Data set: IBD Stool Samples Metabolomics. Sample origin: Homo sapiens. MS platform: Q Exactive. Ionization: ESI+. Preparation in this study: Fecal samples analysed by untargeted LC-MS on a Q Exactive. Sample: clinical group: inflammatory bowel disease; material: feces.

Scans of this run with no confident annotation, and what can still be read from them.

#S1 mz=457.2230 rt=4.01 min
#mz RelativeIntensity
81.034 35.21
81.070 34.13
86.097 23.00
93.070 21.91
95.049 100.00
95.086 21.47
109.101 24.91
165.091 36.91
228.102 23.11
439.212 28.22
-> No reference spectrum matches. Formula: undetermined. Neutral losses: H2O to 439.212. By mass alone: 165.091 C10H13O2+, 109.101 C8H13+, 95.086 C7H11+, 95.049 C6H7O+, 93.070 C7H9+, 86.097 C5H12N+, 81.070 C6H9+, 81.034 C5H5O+. Often a marker: 86.097 (leucine or isoleucine immonium); isomers are possible.

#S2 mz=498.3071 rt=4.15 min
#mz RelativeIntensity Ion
81.034 23.21 C5H5O+
81.070 30.15 C6H9+
86.097 57.23
95.086 30.74 C7H11+
109.101 31.32 C8H13+
149.096 55.42 C10H13O+
255.211 38.18 C19H27+
273.221 30.88 C19H29O+
301.217 24.34 C20H29O2+
319.227 100.00 C20H31O3+
-> Tentative composition C26H44NO8+. Confidence 0.55.

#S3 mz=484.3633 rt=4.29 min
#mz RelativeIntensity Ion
81.070 9.71 C6H9+
95.086 13.81 C7H11+
145.101 10.47 C11H13+
159.117 13.96 C12H15+
162.113 100.00 C7H16NO3+
213.164 14.66 C16H21+
395.294 10.75 C27H39O2+ loss of H11NO4
413.305 93.70 C27H41O3+ loss of H9NO3
414.309 29.76
431.316 25.71 C27H43O4+ loss of 2 H2O + NH3
-> Tentative composition C27H50NO6+. Class: Steroids and steroid derivatives. Confidence 0.83.

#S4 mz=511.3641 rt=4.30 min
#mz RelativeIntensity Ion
69.070 13.76 C5H9+
81.070 34.30 C6H9+
95.086 20.34 C7H11+
99.081 13.83 C6H11O+
109.101 31.96 C8H13+
121.102 11.71 C9H13+
165.091 100.00 C10H13O2+
179.071 23.93 C10H11O3+
203.107 15.08 C13H15O2+
205.123 14.99 C13H17O2+
-> Ion C29H51O7+, likely [M+H]+ of C29H50O7; structure open. Confidence 0.77.
Chance of each structure for C29H50O7 [M+H]+: CC1=C(C)C(=O)C(CCC(C)(O)CCCC(C)(O)CCCC(C)(O)CCC(O)C(C)(C)O)=C(C)C1=O (in silico), p=0.12 | none of these, p=0.88

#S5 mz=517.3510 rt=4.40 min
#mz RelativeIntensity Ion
67.055 7.90 C5H7+
89.060 23.28
91.889 9.66
95.049 10.27 C6H7O+
95.086 9.36 C7H11+
121.101 9.12 C9H13+
133.086 9.01
142.939 28.83
185.097 6.62 C13H13O+
517.351 100.00 precursor
-> Ion C29H50NaO6+, likely [M+Na]+ of C29H50O6; structure open. This ion alone may not settle the call. Confidence 0.88.

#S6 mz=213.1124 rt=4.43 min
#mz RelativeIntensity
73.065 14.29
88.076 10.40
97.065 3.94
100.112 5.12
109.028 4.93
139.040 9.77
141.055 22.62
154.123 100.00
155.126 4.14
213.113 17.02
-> Tentative composition C11H17O4+. Much of the strong signal is not assigned to this ion.

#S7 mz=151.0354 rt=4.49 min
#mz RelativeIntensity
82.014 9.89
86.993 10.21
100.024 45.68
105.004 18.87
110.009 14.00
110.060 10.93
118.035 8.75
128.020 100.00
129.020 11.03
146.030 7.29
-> Reads as magnesium adduct ion (MgC5H7N2O2+). Confidence 0.79.

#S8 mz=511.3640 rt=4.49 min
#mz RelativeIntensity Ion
69.070 19.06 C5H9+
81.070 33.76 C6H9+
95.086 23.22 C7H11+
99.081 17.30 C6H11O+
109.101 30.44 C8H13+
123.117 16.66 C9H15+
165.091 86.77 C10H13O2+
179.071 100.00 C10H11O3+
203.107 17.82 C13H15O2+
205.123 22.46 C13H17O2+
-> Ion C29H51O7+, likely [M+H]+ of C29H50O7; structure open. Confidence 0.76.
Chance of each structure for C29H50O7 [M+H]+: CC1=C(C)C(=O)C(CCC(C)(O)CCCC(C)(O)CCCC(C)(O)CCC(O)C(C)(C)O)=C(C)C1=O (in silico), p=0.12 | none of these, p=0.88
